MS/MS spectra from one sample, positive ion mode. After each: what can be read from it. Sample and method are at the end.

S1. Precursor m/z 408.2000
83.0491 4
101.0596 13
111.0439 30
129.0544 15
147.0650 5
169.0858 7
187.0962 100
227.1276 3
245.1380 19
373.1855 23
Formula candidates: C19H31NNaO7+ 0.46. tR 6.8 min.

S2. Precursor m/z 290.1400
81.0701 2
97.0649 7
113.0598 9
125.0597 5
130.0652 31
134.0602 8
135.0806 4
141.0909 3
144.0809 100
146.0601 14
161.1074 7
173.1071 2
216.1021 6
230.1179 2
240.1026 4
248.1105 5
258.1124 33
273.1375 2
Losses from the precursor: C6H10O4 to 144.0809. By mass alone: 161.1074 C10H13N2+, 144.0809 C10H10N+, 130.0652 C9H8N+, 113.0598 C6H9O2+, 97.0649 C6H9O+. Formula candidates: C16H20NO4+ 0.14. tR 6.8 min.

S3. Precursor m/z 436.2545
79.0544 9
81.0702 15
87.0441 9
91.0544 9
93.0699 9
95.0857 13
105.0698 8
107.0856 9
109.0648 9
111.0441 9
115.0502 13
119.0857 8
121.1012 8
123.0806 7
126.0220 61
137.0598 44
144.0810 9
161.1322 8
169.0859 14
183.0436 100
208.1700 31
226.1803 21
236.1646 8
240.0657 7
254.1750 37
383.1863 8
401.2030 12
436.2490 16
Tentative composition C20H38NO9+. This scan alone may not settle the call. Estimated probability 0.70. tR 6.8 min.
Assigned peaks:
  254.1750 C14H24NO3+ (loss of C6H14O6)
  236.1646 C14H22NO2+
  226.1803 C13H24NO2+
  208.1700 C13H22NO+
  183.0436 C12H7O2+
  169.0859 C9H13O3+
  161.1322 C12H17+
  137.0598 C8H9O2+
  123.0806 C8H11O+
  121.1012 C9H13+
  119.0857 C9H11+
  111.0441 C6H7O2+
  109.0648 C7H9O+
  107.0856 C8H11+
  105.0698 C8H9+
  95.0857 C7H11+
  93.0699 C7H9+
  91.0544 C7H7+
  87.0441 C4H7O2+
  81.0702 C6H9+
  79.0544 C6H7+

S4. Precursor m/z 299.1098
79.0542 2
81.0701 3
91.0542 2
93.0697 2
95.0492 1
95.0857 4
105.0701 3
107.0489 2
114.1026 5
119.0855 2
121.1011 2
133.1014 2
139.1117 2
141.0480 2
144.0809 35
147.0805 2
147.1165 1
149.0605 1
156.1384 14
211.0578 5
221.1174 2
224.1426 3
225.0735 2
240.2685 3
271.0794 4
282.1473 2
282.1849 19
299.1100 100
Tentative composition C12H20NaO7+. Another ion of the same compound would help confirm this. tR 6.8 min.

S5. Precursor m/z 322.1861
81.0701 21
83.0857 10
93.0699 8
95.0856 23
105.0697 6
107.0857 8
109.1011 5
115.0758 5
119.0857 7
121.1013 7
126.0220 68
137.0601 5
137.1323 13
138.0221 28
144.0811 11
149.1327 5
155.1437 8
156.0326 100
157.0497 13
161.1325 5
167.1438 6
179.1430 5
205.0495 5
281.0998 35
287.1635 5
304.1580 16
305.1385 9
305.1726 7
The ion is C14H28NO7+. This scan alone may not settle the call. Much of the strong signal is not assigned to this ion. tR 6.8 min.

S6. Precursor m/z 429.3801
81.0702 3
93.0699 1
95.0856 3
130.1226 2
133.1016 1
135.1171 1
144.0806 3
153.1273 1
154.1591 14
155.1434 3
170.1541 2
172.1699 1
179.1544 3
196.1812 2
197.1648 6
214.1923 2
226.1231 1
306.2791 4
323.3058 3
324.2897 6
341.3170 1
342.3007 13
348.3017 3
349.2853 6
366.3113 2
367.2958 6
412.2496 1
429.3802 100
By mass alone: 172.1699 C10H22NO+, 170.1541 C10H20NO+, 155.1434 C10H19O+, 154.1591 C10H20N+, 144.0806 C10H10N+, 135.1171 C10H15+, 133.1016 C10H13+, 130.1226 C7H16NO+, 95.0856 C7H11+, 93.0699 C7H9+, 81.0702 C6H9+. Formula candidates: C23H49N4O3+ 0.13. tR 6.9 min.

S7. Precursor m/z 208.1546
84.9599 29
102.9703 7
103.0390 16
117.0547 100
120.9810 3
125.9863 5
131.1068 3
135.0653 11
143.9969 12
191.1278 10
Likely formula C9H18O4 ([M+NH4]+, ion C9H22NO4+). Much of the strong signal is not assigned to this ion. tR 6.9 min.

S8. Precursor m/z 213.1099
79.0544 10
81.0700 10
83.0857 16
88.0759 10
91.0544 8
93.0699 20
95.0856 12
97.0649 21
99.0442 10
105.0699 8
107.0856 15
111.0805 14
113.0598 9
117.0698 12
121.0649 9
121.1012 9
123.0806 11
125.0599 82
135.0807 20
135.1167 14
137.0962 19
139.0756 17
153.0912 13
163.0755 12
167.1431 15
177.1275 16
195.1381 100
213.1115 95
Likely formula C9H18O4 ([M+Na]+, ion C9H18NaO4+). Another ion of the same compound would help confirm this. Estimated probability 0.79. tR 6.9 min.
Assigned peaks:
  213.1115 C9H18NaO4+ precursor
  153.0912 C9H13O2+ (loss of H5NaO2)
  139.0756 C8H11O2+ (loss of CH7NaO2)
  137.0962 C9H13O+ (loss of H5NaO3)
  135.0807 C9H11O+ (loss of H7NaO3)
  125.0599 C7H9O2+ (loss of C2H9NaO2)
  123.0806 C8H11O+ (loss of CH7NaO3)
  121.1012 C9H13+ (loss of H5NaO4)
  121.0649 C8H9O+ (loss of CH9NaO3)
  117.0698 C9H9+ (loss of H9NaO4)
  113.0598 C6H9O2+ (loss of C3H9NaO2)
  111.0805 C7H11O+ (loss of C2H7NaO3)
  107.0856 C8H11+ (loss of CH7NaO4)
  105.0699 C8H9+ (loss of CH9NaO4)
  99.0442 C5H7O2+ (loss of C4H11NaO2)
  97.0649 C6H9O+ (loss of C3H9NaO3)
  95.0856 C7H11+ (loss of C2H7NaO4)
  93.0699 C7H9+ (loss of C2H9NaO4)
  91.0544 C7H7+ (loss of C2H11NaO4)
  83.0857 C6H11+ (loss of C3H7NaO4)
  81.0700 C6H9+ (loss of C3H9NaO4)
  79.0544 C6H7+ (loss of C3H11NaO4)

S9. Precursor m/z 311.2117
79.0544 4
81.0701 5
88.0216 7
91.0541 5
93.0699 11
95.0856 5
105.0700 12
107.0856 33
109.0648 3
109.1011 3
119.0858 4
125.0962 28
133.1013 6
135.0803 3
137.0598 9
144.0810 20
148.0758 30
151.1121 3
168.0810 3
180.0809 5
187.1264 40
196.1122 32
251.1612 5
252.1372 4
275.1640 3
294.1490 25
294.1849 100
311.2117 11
Tentative composition C20H27N2O+. Estimated probability 0.60. tR 7.0 min.
Assigned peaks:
  311.2117 C20H27N2O+ precursor
  294.1849 C20H24NO+ (loss of NH3)
  196.1122 C14H14N+ (loss of C6H13NO)
  180.0809 C13H10N+ (loss of C7H17NO)
  148.0758 C9H10NO+ (loss of C11H17N)
  144.0810 C10H10N+ (loss of C10H17NO)
  133.1013 C10H13+ (loss of C10H14N2O)
  125.0962 C8H13O+ (loss of C12H14N2)
  119.0858 C9H11+ (loss of C11H16N2O)
  107.0856 C8H11+
  105.0700 C8H9+
  95.0856 C7H11+
  93.0699 C7H9+
  91.0541 C7H7+
  81.0701 C6H9+

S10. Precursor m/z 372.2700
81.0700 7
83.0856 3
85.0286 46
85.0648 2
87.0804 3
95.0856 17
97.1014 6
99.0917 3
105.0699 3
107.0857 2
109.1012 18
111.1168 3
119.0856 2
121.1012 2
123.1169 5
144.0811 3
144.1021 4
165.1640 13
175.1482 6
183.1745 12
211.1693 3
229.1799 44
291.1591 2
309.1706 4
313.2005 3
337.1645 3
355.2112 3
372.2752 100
By mass alone: 165.1640 C12H21+, 144.1021 C7H14NO2+, 144.0811 C10H10N+, 123.1169 C9H15+, 111.1168 C8H15+, 109.1012 C8H13+, 105.0699 C8H9+, 99.0917 C5H11N2+, 97.1014 C7H13+, 95.0856 C7H11+, 87.0804 C5H11O+, 85.0648 C5H9O+, 85.0286 C4H5O2+, 83.0856 C6H11+, 81.0700 C6H9+. tR 7.0 min.

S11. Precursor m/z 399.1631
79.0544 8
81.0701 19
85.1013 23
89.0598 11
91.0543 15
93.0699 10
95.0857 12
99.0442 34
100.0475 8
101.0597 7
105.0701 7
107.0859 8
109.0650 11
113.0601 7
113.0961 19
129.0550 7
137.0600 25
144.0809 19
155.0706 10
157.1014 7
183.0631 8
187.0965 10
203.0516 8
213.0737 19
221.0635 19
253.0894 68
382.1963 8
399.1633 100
Likely formula C17H28O9 ([M+Na]+, ion C17H28NaO9+). This scan alone may not settle the call. Estimated probability 0.86. tR 7.0 min.
Assigned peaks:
  399.1633 C17H28NaO9+ precursor
  221.0635 C6H14NaO7+ (loss of C11H14O2)
  213.0737 C8H14NaO5+ (loss of C9H14O4)
  187.0965 C9H15O4+
  183.0631 C7H12NaO4+
  157.1014 C12H13+
  155.0706 C8H11O3+
  137.0600 C8H9O2+
  129.0550 C6H9O3+
  113.0961 C7H13O+
  113.0601 C6H9O2+
  109.0650 C7H9O+
  107.0859 C8H11+
  105.0701 C8H9+
  101.0597 C5H9O2+
  99.0442 C5H7O2+
  95.0857 C7H11+
  93.0699 C7H9+
  91.0543 C7H7+
  89.0598 C4H9O2+
  85.1013 C6H13+
  81.0701 C6H9+
  79.0544 C6H7+

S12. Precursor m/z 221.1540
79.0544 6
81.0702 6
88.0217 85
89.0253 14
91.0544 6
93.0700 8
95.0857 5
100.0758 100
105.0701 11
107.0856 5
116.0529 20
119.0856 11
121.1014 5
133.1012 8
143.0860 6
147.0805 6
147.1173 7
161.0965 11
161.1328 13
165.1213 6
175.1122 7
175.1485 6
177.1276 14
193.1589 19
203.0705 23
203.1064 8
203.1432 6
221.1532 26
The ion is C14H21O2+. Much of the strong signal is not assigned to this ion. tR 7.0 min.

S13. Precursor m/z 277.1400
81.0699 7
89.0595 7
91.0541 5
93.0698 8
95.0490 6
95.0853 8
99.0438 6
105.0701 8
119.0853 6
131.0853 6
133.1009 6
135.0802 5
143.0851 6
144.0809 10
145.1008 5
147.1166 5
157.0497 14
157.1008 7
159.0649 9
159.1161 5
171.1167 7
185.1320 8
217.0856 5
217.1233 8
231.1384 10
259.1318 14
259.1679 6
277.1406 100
Tentative composition C14H22NaO4+. This scan alone may not settle the call. Estimated probability 0.71. tR 7.0 min.
Assigned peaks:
  277.1406 C14H22NaO4+ precursor
  259.1318 C14H20NaO3+ (loss of H2O)
  217.1233 C14H17O2+ (loss of H5NaO2)
  185.1320 C14H17+ (loss of H5NaO4)
  171.1167 C13H15+ (loss of CH7NaO4)
  159.1161 C12H15+ (loss of C2H7NaO4)
  159.0649 C7H11O4+ (loss of C7H11Na)
  157.1008 C12H13+ (loss of C2H9NaO4)
  157.0497 C7H9O4+ (loss of C7H13Na)
  147.1166 C11H15+ (loss of C3H7NaO4)
  145.1008 C11H13+ (loss of C3H9NaO4)
  143.0851 C11H11+ (loss of C3H11NaO4)
  135.0802 C9H11O+ (loss of C5H11NaO3)
  133.1009 C10H13+ (loss of C4H9NaO4)
  131.0853 C10H11+ (loss of C4H11NaO4)
  119.0853 C9H11+ (loss of C5H11NaO4)
  105.0701 C8H9+ (loss of C6H13NaO4)
  99.0438 C5H7O2+ (loss of C9H15NaO2)
  95.0853 C7H11+ (loss of C7H11NaO4)
  95.0490 C6H7O+ (loss of C8H15NaO3)
  93.0698 C7H9+ (loss of C7H13NaO4)
  91.0541 C7H7+ (loss of C7H15NaO4)
  81.0699 C6H9+ (loss of C8H13NaO4)

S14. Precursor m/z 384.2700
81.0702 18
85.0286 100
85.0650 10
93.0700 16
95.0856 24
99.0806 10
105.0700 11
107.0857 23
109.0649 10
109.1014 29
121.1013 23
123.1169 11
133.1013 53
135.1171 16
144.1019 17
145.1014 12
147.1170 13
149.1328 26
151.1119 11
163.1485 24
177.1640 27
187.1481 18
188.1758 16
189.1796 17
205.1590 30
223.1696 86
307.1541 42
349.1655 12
By mass alone: 163.1485 C12H19+, 151.1119 C10H15O+, 149.1328 C11H17+, 147.1170 C11H15+, 145.1014 C11H13+, 144.1019 C7H14NO2+, 135.1171 C10H15+, 133.1013 C10H13+, 123.1169 C9H15+, 121.1013 C9H13+, 109.1014 C8H13+, 109.0649 C7H9O+, 107.0857 C8H11+, 105.0700 C8H9+, 99.0806 C6H11O+, 95.0856 C7H11+, 93.0700 C7H9+, 85.0650 C5H9O+, 85.0286 C4H5O2+, 81.0702 C6H9+. tR 7.0 min.

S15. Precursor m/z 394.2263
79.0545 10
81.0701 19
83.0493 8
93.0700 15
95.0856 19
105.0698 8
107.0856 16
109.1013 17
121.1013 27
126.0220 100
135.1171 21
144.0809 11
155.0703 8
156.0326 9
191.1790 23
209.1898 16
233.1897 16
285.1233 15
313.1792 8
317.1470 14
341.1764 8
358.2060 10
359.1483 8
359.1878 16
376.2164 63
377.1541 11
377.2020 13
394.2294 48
Tentative composition C18H36NO6S+. Estimated probability 0.67. tR 7.0 min.
Candidates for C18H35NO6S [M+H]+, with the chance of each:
  O=C(CCCCCCCCO)CCCCCCC(=O)NCCS(=O)(=O)O (in silico): 5%
  O=C(CCCCCCO)CCCCCCCCC(=O)NCCS(=O)(=O)O (in silico): 4%
  O=C(O)CCCCCCCCCCCCCCC(=O)NCCS(=O)(=O)O (in silico): 4%
  other: 87%
Assigned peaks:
  394.2294 C18H36NO6S+ precursor
  376.2164 C18H34NO5S+ (loss of H2O)
  359.1878 C18H31O5S+ (loss of H2O + NH3)
  358.2060 C18H32NO4S+ (loss of 2 H2O)
  233.1897 C16H25O+ (loss of C2H11NO5S)
  209.1898 C14H25O+ (loss of C4H11NO5S)
  191.1790 C14H23+
  156.0326 C3H10NO4S+
  155.0703 C8H11O3+
  144.0809 C10H10N+
  135.1171 C10H15+
  126.0220 C2H8NO3S+
  121.1013 C9H13+
  109.1013 C8H13+
  107.0856 C8H11+
  105.0698 C8H9+
  95.0856 C7H11+
  93.0700 C7H9+
  83.0493 C5H7O+
  81.0701 C6H9+
  79.0545 C6H7+

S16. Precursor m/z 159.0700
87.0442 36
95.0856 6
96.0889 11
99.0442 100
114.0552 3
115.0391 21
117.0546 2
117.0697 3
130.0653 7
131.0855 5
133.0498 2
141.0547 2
Reads as inorganic or metal-containing ion. This scan alone may not settle the call. Estimated probability 0.78. tR 7.1 min.

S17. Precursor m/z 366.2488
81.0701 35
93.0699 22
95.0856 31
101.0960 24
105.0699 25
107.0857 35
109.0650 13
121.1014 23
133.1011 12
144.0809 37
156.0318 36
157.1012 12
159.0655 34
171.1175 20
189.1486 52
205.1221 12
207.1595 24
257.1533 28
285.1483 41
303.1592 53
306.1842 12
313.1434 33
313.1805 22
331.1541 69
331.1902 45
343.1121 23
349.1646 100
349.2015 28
By mass alone: 159.0655 C7H11O4+, 157.1012 C12H13+, 144.0809 C10H10N+, 133.1011 C10H13+, 121.1014 C9H13+, 109.0650 C7H9O+, 107.0857 C8H11+, 105.0699 C8H9+, 95.0856 C7H11+, 93.0699 C7H9+, 81.0701 C6H9+. tR 7.1 min.

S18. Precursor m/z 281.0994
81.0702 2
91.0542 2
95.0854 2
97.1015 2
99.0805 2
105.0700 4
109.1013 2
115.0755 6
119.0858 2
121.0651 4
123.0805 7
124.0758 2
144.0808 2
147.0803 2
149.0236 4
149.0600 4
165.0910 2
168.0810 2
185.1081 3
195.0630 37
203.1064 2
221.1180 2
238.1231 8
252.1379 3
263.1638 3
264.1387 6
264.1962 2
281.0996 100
Tentative composition C12H18NaO6+. Estimated probability 0.81. tR 7.1 min.
Assigned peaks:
  281.0996 C12H18NaO6+ precursor
  195.0630 C8H12NaO4+ (loss of C4H6O2)
  165.0910 C10H13O2+ (loss of C2H5NaO4)
  149.0600 C9H9O2+ (loss of C3H9NaO4)
  149.0236 C8H5O3+ (loss of C4H13NaO3)
  147.0803 C10H11O+ (loss of C2H7NaO5)
  123.0805 C8H11O+ (loss of C4H7NaO5)
  121.0651 C8H9O+ (loss of C4H9NaO5)
  119.0858 C9H11+ (loss of C3H7NaO6)
  115.0755 C6H11O2+ (loss of C6H7NaO4)
  109.1013 C8H13+ (loss of C4H5NaO6)
  105.0700 C8H9+ (loss of C4H9NaO6)
  99.0805 C6H11O+ (loss of C6H7NaO5)
  97.1015 C7H13+ (loss of C5H5NaO6)
  95.0854 C7H11+ (loss of C5H7NaO6)
  91.0542 C7H7+ (loss of C5H11NaO6)
  81.0702 C6H9+

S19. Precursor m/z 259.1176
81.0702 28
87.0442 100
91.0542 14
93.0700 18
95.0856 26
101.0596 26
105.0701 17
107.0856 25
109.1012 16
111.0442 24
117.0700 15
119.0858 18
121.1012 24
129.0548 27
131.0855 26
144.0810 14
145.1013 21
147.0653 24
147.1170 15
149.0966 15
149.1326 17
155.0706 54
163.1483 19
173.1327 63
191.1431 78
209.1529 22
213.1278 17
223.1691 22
Tentative composition C12H19O6+. Estimated probability 0.69. tR 7.1 min.
Assigned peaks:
  155.0706 C8H11O3+ (loss of C4H8O3)
  149.0966 C10H13O+ (loss of C2H6O5)
  147.1170 C11H15+ (loss of CH4O6)
  147.0653 C6H11O4+ (loss of C6H8O2)
  145.1013 C11H13+ (loss of CH6O6)
  131.0855 C10H11+ (loss of C2H8O6)
  129.0548 C6H9O3+ (loss of C6H10O3)
  121.1012 C9H13+ (loss of C3H6O6)
  119.0858 C9H11+ (loss of C3H8O6)
  117.0700 C9H9+ (loss of C3H10O6)
  111.0442 C6H7O2+ (loss of C6H12O4)
  109.1012 C8H13+ (loss of C4H6O6)
  107.0856 C8H11+ (loss of C4H8O6)
  105.0701 C8H9+ (loss of C4H10O6)
  101.0596 C5H9O2+ (loss of C7H10O4)
  95.0856 C7H11+ (loss of C5H8O6)
  93.0700 C7H9+ (loss of C5H10O6)
  91.0542 C7H7+ (loss of C5H12O6)
  87.0442 C4H7O2+ (loss of C8H12O4)
  81.0702 C6H9+ (loss of C6H10O6)

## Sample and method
Source given for the study: environmental samples
Instrument: Q Exactive
Sample: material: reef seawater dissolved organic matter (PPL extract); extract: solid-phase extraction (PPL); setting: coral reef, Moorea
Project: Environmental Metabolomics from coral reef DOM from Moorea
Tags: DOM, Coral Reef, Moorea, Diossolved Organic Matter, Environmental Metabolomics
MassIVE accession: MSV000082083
